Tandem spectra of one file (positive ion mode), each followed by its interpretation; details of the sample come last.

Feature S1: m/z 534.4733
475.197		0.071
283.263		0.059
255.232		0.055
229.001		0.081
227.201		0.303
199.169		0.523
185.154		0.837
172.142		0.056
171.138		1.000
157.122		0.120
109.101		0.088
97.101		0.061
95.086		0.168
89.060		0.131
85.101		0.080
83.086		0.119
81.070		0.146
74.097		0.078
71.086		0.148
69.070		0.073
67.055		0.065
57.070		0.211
Formula candidates: C30H64NO6+ (score 0.64, explains 97%). Under C30H64NO6+: fragments: 283.263 C18H35O2+, 255.232 C16H31O2+, 227.201 C14H27O2+, 199.169 C12H23O2+, 185.154 C11H21O2+, 171.138 C10H19O2+, 157.122 C9H17O2+, 109.101 C8H13+, 97.101 C7H13+, 95.086 C7H11+, 85.101 C6H13+, 83.086 C6H11+, 81.070 C6H9+, 71.086 C5H11+, 69.070 C5H9+, 67.055 C5H7+, 57.070 C4H9+. It comes off at 3.3 min.

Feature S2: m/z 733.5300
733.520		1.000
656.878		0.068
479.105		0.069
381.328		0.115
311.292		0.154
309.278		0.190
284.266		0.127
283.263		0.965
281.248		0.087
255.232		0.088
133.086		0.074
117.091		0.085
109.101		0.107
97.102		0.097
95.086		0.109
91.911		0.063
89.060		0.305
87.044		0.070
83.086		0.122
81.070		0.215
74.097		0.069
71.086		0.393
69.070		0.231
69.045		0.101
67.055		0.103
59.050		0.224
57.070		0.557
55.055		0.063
Formula candidates: C49H69N2O3+ (score 0.32, explains 91%). Small ions: 133.086 C6H13O3+, 117.091 C6H13O2+, 109.101 C8H13+, 97.102 C7H13+, 95.086 C7H11+, 89.060 C4H9O2+, 87.044 C4H7O2+, 83.086 C6H11+, 81.070 C6H9+, 74.097 C4H12N+, 71.086 C5H11+, 69.070 C5H9+, 69.045 C3H5N2+, 67.055 C5H7+, 59.050 C3H7O+, 57.070 C4H9+. It comes off at 3.4 min.

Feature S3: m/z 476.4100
476.408		1.000 "precursor"
435.301		0.048
230.999		0.063
229.002		0.058
185.154		0.077 "C11H21O2+"
149.023		0.099 "C8H5O3+"
135.118		0.053 "C10H15+"
133.101		0.056 "C10H13+"
133.085		0.088
123.117		0.146 "C9H15+"
121.101		0.078 "C9H13+"
109.101		0.175 "C8H13+"
105.070		0.053 "C8H9+"
101.059		0.191 "C5H9O2+"
97.101		0.085 "C7H13+"
95.086		0.208 "C7H11+"
93.070		0.069 "C7H9+"
91.915		0.068
89.060		0.237
87.044		0.055 "C4H7O2+"
85.101		0.229 "C6H13+"
83.086		0.088 "C6H11+"
81.070		0.194 "C6H9+"
74.097		0.525 "C4H12N+"
71.086		0.257 "C5H11+"
69.070		0.171 "C5H9+"
67.055		0.079 "C5H7+"
57.070		0.324 "C4H9+"
Ion formula probably C30H54NO3+. It comes off at 3.4 min.

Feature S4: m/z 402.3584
402.360		0.210 "precursor"
284.266		0.084
283.263		1.000 "C18H35O2+"
185.081		0.058
157.013		0.045
129.018		0.105
127.112		0.076 "C8H15O+"
[M]+ of C23H48NO4; a weak lead is 2-hexadecanoyloxyethyl-bis(2-hydroxyethyl)-methylazanium, CCCCCCCCCCCCCCCC(=O)OCC[N+](C)(CCO)CCO or something close to it. It comes off at 3.4 min.
Possible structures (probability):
- 2-hexadecanoyloxyethyl-bis(2-hydroxyethyl)-methylazanium, CCCCCCCCCCCCCCCC(=O)OCC[N+](C)(CCO)CCO as [M]+ 67%
- 2-[2-[2-(methylamino)ethoxy]ethoxy]ethyl hexadecanoate, CCCCCCCCCCCCCCCC(=O)OCCOCCOCCNC as [M+H]+ 5%
- something else 28%

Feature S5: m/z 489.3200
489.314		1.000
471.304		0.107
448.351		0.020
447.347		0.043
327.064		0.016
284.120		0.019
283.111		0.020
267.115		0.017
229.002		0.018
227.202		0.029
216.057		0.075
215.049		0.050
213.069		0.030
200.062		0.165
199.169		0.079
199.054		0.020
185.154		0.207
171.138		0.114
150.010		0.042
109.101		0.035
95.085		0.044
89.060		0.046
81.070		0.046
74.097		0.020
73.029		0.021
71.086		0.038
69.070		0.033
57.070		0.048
Formula candidates: C29H45O6+ (score 0.29, explains 85%). Small ions: 171.138 C10H19O2+, 109.101 C8H13+, 95.085 C7H11+, 89.060 C4H9O2+, 81.070 C6H9+, 74.097 C4H12N+, 73.029 C3H5O2+, 71.086 C5H11+, 69.070 C5H9+, 57.070 C4H9+. It comes off at 3.4 min.

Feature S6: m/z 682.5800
357.336		0.127 "C22H45O3+"
299.293		0.228
297.278		0.099 "C19H37O2+"
173.132		0.120 "C13H17+"
133.086		0.072
131.107		0.101 "C7H15O2+"
125.132		0.050 "C9H17+"
117.091		0.203 "C6H13O2+"
113.132		0.045 "C8H17+"
111.117		0.079 "C8H15+"
109.101		0.048 "C8H13+"
103.075		0.255 "C5H11O2+"
100.112		0.042
99.117		0.082 "C7H15+"
97.101		0.153 "C7H13+"
95.086		0.125 "C7H11+"
89.060		0.581
87.081		0.119 "C5H11O+"
87.044		0.095 "C4H7O2+"
85.101		0.591 "C6H13+"
83.086		0.220 "C6H11+"
81.070		0.089 "C6H9+"
74.097		0.050
73.065		0.040 "C4H9O+"
71.086		1.000 "C5H11+"
69.070		0.185 "C5H9+"
59.050		0.707 "C3H7O+"
57.070		0.951 "C4H9+"
C37H80NO9+; most likely C37H76O9 as [M+NH4]+. No structure assigned. Class: Organooxygen compounds. It comes off at 3.4 min.
Possible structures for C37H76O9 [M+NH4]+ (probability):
- CCCCCCCCCCCCCOCC(C)OCC(C)OCC(C)OCC(C)OCC(C)OCC(C)OCC(C)OCC(C)O (in silico) 13%
- CCCCCCCCCCCCCCCOCC(C)OCC(C)OCC(C)OCC(C)OCC(C)OCC(C)OCCOCCO 6%
- something else 81%

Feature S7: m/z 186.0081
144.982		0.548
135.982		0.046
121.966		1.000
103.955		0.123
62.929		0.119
Reads as inorganic or metal-containing ion. It comes off at 3.4 min.

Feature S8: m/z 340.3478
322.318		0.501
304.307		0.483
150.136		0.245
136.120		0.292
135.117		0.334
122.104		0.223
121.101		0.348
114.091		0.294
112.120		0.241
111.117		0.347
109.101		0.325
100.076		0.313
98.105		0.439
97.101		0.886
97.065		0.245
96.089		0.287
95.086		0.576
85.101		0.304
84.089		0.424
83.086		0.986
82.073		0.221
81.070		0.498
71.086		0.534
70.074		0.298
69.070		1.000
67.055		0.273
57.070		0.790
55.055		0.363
Small ions: 135.117 C10H15+, 121.101 C9H13+, 114.091 C6H12NO+, 111.117 C8H15+, 109.101 C8H13+, 100.076 C5H10NO+, 97.101 C7H13+, 97.065 C6H9O+, 95.086 C7H11+, 85.101 C6H13+, 83.086 C6H11+, 81.070 C6H9+, 71.086 C5H11+, 69.070 C5H9+, 67.055 C5H7+, 57.070 C4H9+, 55.055 C4H7+. It comes off at 3.4 min.

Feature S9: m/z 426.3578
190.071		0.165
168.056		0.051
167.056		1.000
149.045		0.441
Reads as siloxane background ion. It comes off at 3.5 min.

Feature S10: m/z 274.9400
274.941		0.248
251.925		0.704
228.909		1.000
Reads as inorganic or metal-containing ion. It comes off at 3.6 min.

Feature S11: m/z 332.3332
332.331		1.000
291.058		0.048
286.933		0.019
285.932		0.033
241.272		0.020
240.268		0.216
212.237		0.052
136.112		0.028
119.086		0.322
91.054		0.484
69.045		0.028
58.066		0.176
Small ions: 119.086 C9H11+, 91.054 C7H7+, 69.045 C3H5N2+, 58.066 C3H8N+. It comes off at 3.6 min.

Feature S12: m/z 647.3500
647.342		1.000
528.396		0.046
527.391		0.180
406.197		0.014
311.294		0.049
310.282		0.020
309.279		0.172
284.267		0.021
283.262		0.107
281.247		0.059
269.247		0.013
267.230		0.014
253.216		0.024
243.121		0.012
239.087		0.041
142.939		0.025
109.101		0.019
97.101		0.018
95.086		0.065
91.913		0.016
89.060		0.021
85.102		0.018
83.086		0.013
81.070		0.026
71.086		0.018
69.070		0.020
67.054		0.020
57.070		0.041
Small ions: 109.101 C8H13+, 97.101 C7H13+, 95.086 C7H11+, 89.060 C4H9O2+, 85.102 C6H13+, 83.086 C6H11+, 81.070 C6H9+, 71.086 C5H11+, 69.070 C5H9+, 67.054 C5H7+, 57.070 C4H9+. It comes off at 3.8 min.

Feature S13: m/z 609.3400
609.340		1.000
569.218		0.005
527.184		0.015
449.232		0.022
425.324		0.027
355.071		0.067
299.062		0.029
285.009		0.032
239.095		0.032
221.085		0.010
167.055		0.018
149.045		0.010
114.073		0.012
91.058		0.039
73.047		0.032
Reads as siloxane background ion. It comes off at 4.0 min.

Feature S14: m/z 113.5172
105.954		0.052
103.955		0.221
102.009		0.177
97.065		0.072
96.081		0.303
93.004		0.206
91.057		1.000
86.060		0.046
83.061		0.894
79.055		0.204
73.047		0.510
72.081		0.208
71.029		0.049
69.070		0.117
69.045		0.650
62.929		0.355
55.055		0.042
Unassigned. It comes off at 4.0 min.

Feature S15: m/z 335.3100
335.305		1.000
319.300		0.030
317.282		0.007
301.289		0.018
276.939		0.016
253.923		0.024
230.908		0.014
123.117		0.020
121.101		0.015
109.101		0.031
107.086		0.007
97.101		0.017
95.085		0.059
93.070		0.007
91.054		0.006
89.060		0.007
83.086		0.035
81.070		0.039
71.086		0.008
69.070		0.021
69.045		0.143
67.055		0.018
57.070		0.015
Small ions: 123.117 C9H15+, 121.101 C9H13+, 109.101 C8H13+, 107.086 C8H11+, 97.101 C7H13+, 95.085 C7H11+, 89.060 C4H9O2+, 83.086 C6H11+, 81.070 C6H9+, 71.086 C5H11+, 69.070 C5H9+, 69.045 C3H5N2+, 67.055 C5H7+. It comes off at 4.1 min.

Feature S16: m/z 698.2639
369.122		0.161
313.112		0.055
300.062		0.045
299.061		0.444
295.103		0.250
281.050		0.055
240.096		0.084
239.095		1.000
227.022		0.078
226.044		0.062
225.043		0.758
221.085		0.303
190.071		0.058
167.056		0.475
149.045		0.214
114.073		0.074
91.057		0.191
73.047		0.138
Reads as siloxane background ion. It comes off at 4.1 min.

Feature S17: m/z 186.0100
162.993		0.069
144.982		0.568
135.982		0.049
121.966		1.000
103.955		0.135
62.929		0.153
Reads as inorganic or metal-containing ion. It comes off at 4.2 min.

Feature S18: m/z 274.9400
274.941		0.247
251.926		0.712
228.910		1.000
Reads as inorganic or metal-containing ion. It comes off at 4.2 min.

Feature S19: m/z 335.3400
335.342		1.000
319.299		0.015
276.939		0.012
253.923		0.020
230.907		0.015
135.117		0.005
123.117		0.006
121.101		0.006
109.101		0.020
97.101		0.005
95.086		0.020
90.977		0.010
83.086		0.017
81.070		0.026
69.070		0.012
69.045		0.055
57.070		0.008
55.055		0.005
Small ions: 135.117 C10H15+, 123.117 C9H15+, 121.101 C9H13+, 109.101 C8H13+, 97.101 C7H13+, 95.086 C7H11+, 83.086 C6H11+, 81.070 C6H9+, 69.070 C5H9+, 69.045 C3H5N2+, 57.070 C4H9+, 55.055 C4H7+. It comes off at 4.4 min.

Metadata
Instrument: Q Exactive
Study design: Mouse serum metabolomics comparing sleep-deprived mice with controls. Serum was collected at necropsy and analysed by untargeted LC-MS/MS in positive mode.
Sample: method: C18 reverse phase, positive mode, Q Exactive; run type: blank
Title: ONR Primary - plasma
